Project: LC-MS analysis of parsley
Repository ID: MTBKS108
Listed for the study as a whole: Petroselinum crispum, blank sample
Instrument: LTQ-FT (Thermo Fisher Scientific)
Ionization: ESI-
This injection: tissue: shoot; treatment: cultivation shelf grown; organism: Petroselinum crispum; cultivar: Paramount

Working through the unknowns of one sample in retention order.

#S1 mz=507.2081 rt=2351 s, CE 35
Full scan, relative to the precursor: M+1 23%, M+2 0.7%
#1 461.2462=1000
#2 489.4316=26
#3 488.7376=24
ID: Best ion formula, uncertain: C22H35O13-. This scan alone may not settle the call. Some main peaks are unassigned, so the spectrum may be mixed.

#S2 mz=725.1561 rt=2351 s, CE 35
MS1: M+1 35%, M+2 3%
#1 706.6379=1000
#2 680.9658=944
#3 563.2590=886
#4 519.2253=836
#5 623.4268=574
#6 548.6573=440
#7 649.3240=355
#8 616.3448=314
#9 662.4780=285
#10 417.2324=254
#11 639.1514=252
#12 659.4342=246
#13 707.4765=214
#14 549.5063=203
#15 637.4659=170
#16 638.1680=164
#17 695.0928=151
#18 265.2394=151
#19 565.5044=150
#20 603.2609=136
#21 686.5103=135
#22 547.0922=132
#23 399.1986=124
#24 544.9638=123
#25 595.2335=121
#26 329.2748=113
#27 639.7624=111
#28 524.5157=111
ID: Best ion formula, uncertain: C31H33O20-. Some main peaks are unassigned, so the spectrum may be mixed.

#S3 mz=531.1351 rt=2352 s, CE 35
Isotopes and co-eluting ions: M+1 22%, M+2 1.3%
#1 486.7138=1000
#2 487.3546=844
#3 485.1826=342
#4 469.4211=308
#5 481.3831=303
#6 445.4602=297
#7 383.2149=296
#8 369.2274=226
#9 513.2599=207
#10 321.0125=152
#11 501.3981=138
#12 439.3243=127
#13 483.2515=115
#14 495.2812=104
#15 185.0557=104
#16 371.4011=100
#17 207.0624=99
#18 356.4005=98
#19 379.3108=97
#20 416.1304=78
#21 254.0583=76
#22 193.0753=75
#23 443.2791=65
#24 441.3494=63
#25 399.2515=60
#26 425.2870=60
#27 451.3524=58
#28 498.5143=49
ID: Best ion formula, uncertain: C22H27O15-. Some main peaks are unassigned, so the spectrum may be mixed.

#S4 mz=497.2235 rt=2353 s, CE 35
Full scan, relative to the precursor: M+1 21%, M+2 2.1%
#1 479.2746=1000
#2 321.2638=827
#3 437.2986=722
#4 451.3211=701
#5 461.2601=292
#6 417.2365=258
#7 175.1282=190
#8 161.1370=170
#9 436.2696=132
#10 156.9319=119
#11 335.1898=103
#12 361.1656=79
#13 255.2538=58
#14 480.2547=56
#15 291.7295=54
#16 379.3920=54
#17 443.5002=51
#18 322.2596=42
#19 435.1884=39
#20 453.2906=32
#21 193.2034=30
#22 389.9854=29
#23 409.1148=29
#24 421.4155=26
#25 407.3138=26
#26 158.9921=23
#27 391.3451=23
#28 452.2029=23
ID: Best ion formula, uncertain: C21H37O13-. This scan alone may not settle the call. Some main peaks are unassigned, so the spectrum may be mixed.

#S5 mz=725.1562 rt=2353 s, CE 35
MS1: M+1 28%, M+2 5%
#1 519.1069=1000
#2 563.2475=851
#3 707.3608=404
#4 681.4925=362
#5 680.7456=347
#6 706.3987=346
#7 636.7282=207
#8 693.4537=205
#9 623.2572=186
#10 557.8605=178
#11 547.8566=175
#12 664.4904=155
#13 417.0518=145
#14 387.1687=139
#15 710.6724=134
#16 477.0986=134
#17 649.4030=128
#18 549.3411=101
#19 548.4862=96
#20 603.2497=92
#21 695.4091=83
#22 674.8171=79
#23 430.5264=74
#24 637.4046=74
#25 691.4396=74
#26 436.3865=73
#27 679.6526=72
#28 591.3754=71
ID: Best ion formula, uncertain: C31H33O20-. Some main peaks are unassigned, so the spectrum may be mixed.

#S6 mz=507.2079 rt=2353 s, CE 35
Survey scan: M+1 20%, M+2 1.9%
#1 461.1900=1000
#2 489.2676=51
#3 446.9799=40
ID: Best ion formula, uncertain: C22H35O13-. This scan alone may not settle the call. Some main peaks are unassigned, so the spectrum may be mixed.

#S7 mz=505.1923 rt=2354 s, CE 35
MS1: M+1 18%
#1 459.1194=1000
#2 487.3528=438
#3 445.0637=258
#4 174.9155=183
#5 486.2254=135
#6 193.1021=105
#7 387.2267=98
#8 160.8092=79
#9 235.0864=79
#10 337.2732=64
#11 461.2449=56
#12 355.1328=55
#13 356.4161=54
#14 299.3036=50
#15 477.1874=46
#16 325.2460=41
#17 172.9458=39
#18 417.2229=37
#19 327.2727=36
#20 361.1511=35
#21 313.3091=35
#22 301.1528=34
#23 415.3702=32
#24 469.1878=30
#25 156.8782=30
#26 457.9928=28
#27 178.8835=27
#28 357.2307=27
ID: Best ion formula, uncertain: C22H33O13-. Some main peaks are unassigned, so the spectrum may be mixed.

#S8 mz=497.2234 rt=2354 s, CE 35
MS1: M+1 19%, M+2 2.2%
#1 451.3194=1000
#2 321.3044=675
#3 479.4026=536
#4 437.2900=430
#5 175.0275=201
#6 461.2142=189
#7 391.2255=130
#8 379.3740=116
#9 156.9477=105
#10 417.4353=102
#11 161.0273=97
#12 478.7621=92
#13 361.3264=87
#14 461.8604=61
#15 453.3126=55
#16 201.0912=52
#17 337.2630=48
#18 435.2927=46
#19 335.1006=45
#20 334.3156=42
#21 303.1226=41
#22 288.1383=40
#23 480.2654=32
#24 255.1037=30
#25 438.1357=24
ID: Best ion formula, uncertain: C21H37O13-. This scan alone may not settle the call. Some main peaks are unassigned, so the spectrum may be mixed.

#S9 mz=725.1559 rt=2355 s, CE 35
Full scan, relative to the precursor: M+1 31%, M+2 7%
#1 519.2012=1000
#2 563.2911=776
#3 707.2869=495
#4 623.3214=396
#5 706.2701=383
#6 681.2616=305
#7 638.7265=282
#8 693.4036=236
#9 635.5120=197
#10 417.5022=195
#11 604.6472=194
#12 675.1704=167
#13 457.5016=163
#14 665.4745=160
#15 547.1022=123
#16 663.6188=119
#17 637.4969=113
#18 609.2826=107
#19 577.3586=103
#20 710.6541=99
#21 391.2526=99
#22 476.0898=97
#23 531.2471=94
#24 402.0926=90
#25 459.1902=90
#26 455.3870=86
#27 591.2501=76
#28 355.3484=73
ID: Best ion formula, uncertain: C31H33O20-. This scan alone may not settle the call. Some main peaks are unassigned, so the spectrum may be mixed.

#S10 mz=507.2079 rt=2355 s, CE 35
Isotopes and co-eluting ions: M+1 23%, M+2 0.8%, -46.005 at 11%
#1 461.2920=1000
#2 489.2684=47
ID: Best ion formula, uncertain: C22H35O13-. This scan alone may not settle the call. Some main peaks are unassigned, so the spectrum may be mixed.

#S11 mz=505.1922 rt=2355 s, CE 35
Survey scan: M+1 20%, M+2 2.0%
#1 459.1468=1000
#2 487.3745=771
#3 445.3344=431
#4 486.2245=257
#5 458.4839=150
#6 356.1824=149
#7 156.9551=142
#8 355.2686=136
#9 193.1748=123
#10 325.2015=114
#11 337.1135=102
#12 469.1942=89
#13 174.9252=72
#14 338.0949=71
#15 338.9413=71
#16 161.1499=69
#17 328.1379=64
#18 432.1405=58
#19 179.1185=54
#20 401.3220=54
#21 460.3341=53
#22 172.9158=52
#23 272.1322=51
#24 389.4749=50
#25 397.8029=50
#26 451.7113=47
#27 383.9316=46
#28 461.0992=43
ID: Best ion formula, uncertain: C22H33O13-. Some main peaks are unassigned, so the spectrum may be mixed.

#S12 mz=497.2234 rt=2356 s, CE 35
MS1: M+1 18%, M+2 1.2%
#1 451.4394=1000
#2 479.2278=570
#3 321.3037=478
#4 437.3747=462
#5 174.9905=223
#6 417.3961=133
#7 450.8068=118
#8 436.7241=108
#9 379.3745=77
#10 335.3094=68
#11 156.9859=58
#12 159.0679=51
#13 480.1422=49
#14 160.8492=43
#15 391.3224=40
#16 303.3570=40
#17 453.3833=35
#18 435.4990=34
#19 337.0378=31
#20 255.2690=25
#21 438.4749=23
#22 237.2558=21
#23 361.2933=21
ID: Best ion formula, uncertain: C21H37O13-. Some main peaks are unassigned, so the spectrum may be mixed.

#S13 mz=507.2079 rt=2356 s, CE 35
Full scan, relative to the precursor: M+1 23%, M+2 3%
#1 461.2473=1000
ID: Best ion formula, uncertain: C22H35O13-. This scan alone may not settle the call. Some main peaks are unassigned, so the spectrum may be mixed.

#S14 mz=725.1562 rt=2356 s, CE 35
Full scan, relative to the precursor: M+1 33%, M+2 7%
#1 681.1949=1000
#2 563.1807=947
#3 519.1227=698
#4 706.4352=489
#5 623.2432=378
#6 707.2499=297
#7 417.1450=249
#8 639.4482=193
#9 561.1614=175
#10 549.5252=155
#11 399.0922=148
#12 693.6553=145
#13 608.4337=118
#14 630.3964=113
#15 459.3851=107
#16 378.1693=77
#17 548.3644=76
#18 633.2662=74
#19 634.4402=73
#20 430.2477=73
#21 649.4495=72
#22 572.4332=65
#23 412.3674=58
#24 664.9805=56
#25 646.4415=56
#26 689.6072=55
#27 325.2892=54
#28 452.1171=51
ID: Best ion formula, uncertain: C31H33O20-. Some main peaks are unassigned, so the spectrum may be mixed.

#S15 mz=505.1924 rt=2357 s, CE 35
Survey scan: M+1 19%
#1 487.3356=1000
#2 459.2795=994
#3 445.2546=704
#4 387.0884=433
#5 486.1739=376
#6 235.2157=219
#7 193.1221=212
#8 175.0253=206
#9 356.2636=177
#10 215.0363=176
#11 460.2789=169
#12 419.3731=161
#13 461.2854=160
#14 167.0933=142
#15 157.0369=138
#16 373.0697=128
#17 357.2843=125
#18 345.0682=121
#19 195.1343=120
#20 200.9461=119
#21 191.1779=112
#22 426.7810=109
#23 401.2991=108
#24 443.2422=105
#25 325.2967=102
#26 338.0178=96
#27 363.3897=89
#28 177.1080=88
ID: Best ion formula, uncertain: C22H33O13-. Some main peaks are unassigned, so the spectrum may be mixed.

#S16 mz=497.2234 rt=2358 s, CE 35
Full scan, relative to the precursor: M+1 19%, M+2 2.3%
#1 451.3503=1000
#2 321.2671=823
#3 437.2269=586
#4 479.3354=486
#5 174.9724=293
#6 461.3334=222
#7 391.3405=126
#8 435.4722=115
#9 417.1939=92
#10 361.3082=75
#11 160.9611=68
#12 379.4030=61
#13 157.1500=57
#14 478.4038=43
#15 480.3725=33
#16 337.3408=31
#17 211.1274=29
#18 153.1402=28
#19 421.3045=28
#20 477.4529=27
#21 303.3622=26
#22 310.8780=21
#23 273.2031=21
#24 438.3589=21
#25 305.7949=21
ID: Best ion formula, uncertain: C21H37O13-. This scan alone may not settle the call. Some main peaks are unassigned, so the spectrum may be mixed.

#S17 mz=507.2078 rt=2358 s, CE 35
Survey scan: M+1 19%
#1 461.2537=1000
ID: Best ion formula, uncertain: C22H35O13-. This scan alone may not settle the call. Some main peaks are unassigned, so the spectrum may be mixed.

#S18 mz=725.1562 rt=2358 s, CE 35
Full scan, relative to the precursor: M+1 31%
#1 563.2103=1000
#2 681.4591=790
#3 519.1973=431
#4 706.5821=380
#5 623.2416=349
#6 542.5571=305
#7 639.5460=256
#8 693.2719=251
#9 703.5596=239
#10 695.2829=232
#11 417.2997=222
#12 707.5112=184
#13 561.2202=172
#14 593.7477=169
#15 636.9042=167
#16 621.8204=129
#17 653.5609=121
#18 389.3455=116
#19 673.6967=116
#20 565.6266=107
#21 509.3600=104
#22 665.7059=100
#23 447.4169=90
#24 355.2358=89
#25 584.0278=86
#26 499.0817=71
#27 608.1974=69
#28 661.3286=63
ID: Best ion formula, uncertain: C31H33O20-. Some main peaks are unassigned, so the spectrum may be mixed.

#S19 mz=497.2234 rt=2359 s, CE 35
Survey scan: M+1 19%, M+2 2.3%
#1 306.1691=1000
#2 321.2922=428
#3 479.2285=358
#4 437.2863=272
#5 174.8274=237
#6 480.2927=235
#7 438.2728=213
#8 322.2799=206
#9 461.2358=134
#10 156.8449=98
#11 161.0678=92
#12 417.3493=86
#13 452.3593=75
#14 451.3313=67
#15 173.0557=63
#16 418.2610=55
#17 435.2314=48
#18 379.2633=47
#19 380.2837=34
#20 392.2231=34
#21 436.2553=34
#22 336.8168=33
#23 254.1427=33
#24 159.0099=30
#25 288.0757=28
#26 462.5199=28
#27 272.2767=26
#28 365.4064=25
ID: Best ion formula, uncertain: C21H37O13-. This scan alone may not settle the call. Some main peaks are unassigned, so the spectrum may be mixed.
